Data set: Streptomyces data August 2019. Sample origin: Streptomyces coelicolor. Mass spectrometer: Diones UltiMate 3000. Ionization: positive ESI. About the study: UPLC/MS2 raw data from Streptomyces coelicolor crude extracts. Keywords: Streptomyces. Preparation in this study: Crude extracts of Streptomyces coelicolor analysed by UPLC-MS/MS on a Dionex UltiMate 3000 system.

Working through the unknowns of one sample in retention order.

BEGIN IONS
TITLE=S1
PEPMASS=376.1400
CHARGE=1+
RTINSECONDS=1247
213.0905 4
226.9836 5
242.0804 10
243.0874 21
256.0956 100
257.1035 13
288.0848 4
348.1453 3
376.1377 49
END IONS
Tentative composition C18H17F3N5O+.

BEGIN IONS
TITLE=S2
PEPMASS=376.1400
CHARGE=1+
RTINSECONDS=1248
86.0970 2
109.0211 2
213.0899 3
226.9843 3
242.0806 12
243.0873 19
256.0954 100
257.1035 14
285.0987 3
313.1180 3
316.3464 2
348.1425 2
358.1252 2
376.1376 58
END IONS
Tentative composition C18H17F3N5O+.

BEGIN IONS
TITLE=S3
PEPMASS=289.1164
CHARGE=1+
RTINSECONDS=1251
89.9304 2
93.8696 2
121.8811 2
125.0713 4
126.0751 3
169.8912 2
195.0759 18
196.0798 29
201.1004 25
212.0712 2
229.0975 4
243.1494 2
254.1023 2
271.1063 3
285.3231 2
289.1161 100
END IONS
Ion C13H18N2NaO4+, likely [M+Na]+ of C13H18N2O4; structure open. Likely class: Carboxylic acids and derivatives. This ion alone may not settle the call.

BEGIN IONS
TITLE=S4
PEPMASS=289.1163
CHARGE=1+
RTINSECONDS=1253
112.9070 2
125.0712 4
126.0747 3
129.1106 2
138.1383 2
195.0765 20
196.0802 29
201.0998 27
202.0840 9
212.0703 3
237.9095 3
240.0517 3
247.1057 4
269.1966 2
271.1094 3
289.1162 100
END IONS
Neutral losses: C2H2O to 247.1057. Ion C13H18N2NaO4+, likely [M+Na]+ of C13H18N2O4; structure open. Likely class: Carboxylic acids and derivatives. This ion alone may not settle the call.

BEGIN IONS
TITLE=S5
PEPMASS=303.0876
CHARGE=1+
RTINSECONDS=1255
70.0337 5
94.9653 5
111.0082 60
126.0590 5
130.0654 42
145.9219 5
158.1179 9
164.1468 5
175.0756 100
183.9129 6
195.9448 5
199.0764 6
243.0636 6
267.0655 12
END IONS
Neutral losses: 2 H2O to 267.0655. Ion C16H15O6+, likely [M+H]+ of C16H14O6; structure open. A better scan would help confirm this.
Ranked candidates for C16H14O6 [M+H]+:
  15% CC1(O)CC(=O)c2c(Cc3cc(O)cc(=O)o3)cccc2O1
  12% EM18, CC1(O)CC(=O)c2c(O)cccc2C1c1cc(=O)cc(O)o1
  4% Mutactin, Cc1cc(O)c2c(c1-c1cc(=O)cc(O)o1)CC(O)CC2=O
  69% something else

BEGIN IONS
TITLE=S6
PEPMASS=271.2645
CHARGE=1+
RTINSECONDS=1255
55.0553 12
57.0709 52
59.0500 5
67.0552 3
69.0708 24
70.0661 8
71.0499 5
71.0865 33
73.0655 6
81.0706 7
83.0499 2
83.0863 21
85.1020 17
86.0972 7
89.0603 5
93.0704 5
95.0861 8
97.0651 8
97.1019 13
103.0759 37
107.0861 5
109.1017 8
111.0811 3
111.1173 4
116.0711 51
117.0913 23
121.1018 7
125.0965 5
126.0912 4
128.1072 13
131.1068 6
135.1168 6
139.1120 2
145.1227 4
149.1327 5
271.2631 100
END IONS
Small ions: 103.0759 C5H11O2+, 71.0865 C5H11+, 57.0709 C4H9+.

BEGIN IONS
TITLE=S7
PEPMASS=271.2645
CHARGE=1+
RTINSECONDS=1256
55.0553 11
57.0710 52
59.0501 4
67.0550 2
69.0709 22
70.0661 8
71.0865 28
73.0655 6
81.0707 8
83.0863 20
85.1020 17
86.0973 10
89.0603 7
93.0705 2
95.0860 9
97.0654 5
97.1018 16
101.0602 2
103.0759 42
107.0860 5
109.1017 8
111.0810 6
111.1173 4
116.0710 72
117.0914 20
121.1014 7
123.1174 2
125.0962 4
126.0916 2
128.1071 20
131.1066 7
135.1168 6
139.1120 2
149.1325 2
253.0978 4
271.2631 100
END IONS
Small ions: 103.0759 C5H11O2+, 71.0865 C5H11+, 57.0710 C4H9+.

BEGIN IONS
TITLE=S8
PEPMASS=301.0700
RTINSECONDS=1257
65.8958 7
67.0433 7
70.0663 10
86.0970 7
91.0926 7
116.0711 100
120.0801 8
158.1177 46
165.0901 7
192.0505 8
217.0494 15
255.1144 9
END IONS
Small ions: 116.0711 C5H10NO2+, 86.0970 C5H12N+.
